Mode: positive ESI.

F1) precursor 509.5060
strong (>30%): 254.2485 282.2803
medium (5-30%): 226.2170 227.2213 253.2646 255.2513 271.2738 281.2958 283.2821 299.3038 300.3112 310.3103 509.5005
Assigned ions: 282.2803 C18H36NO+, 254.2485 C16H32NO+. Tentatively N-[2-(tetradecanoylamino)ethyl]hexadecanamide, CCCCCCCCCCCCCCCC(=O)NCCNC(=O)CCCCCCCCCCCCC or a related isomer (C32H64N2O2, [M+H]+). Elutes at 10.6 min.
Chance of each structure for C32H64N2O2 [M+H]+: N-[2-(tetradecanoylamino)ethyl]hexadecanamide, CCCCCCCCCCCCCCCC(=O)NCCNC(=O)CCCCCCCCCCCCC: 50%; other: 50%

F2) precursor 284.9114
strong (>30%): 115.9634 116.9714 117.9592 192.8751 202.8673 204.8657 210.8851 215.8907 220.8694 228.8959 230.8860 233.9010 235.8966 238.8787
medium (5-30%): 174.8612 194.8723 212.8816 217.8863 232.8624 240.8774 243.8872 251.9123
Reads as inorganic or metal-containing ion. Elutes at 10.8 min.

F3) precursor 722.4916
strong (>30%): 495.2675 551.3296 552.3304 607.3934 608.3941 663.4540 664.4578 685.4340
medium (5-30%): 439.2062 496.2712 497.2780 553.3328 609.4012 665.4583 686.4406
Unassigned. Elutes at 11.2 min.

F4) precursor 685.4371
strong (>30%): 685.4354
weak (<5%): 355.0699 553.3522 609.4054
Best ion formula, uncertain: C42H63NaO4P+. This ion alone may not settle the call. Elutes at 11.2 min.

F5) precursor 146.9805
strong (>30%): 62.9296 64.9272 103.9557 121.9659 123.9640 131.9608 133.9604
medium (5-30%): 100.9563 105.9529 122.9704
Reads as inorganic or metal-containing ion. Elutes at 11.3 min.

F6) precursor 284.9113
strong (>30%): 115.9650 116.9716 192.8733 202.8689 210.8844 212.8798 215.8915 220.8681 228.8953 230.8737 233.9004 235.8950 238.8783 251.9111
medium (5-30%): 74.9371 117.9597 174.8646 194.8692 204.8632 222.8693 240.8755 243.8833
Reads as inorganic or metal-containing ion. Elutes at 11.3 min.

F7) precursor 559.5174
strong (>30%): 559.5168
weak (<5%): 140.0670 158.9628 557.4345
Reads as inorganic or metal-containing ion. This scan alone may not settle the call. Elutes at 11.4 min.

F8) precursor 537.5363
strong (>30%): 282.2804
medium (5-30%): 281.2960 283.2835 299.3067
Assigned ions: 299.3067 C18H39N2O+, 282.2804 C18H36NO+, 281.2960 C18H37N2+. Tentatively N-[2-(hexadecanoylamino)ethyl]hexadecanamide, CCCCCCCCCCCCCCCC(=O)NCCNC(=O)CCCCCCCCCCCCCCC or a related isomer (C34H68N2O2, [M+H]+). Elutes at 11.4 min.
Chance of each structure for C34H68N2O2 [M+H]+: N-[2-(hexadecanoylamino)ethyl]hexadecanamide, CCCCCCCCCCCCCCCC(=O)NCCNC(=O)CCCCCCCCCCCCCCC: 68%; other: 32%

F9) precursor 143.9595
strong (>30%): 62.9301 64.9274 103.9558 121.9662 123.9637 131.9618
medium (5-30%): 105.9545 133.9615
Reads as inorganic or metal-containing ion. Elutes at 11.6 min.

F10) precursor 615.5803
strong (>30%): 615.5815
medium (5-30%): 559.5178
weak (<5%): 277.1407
Reads as inorganic or metal-containing ion. This scan alone may not settle the call. Elutes at 11.7 min.

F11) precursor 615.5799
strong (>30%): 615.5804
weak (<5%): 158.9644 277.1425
Reads as inorganic or metal-containing ion. This scan alone may not settle the call. Elutes at 11.7 min.

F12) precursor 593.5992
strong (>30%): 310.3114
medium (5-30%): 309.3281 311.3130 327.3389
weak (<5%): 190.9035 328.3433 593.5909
Best ion formula, uncertain: C38H77N2O2+. The call may need more than this one scan. Elutes at 11.8 min.
Chance of each structure for C38H76N2O2 [M+H]+: CCCCCCCCCCCCCCCCCC(=O)NCCNC(=O)CCCCCCCCCCCCCCCCC: 52%; N-(2-aminoethyl)-N-octadecanoyloctadecanamide, CCCCCCCCCCCCCCCCCC(=O)N(CCN)C(=O)CCCCCCCCCCCCCCCCC: 3%; other: 45%

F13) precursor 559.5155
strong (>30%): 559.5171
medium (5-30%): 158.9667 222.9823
Reads as inorganic or metal-containing ion. This scan alone may not settle the call. Elutes at 12.0 min.

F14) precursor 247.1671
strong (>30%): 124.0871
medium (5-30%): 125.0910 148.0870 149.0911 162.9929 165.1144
Fragment formulas: 148.0870 C8H10N3+, 124.0871 C6H10N3+. Best ion formula, uncertain: C12H19N6+. Elutes at 12.1 min.

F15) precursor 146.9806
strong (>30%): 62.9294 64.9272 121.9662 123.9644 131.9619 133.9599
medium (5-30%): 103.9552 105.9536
Reads as inorganic or metal-containing ion. Elutes at 12.1 min.

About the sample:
Sample origin: Acinonyx jubatus
Instrument: maXis
Treatment: diet transition phase 2
Method: C18 UHPLC, maXis Q-TOF, positive mode
Extract: 50% methanol
Material: feces
Dataset: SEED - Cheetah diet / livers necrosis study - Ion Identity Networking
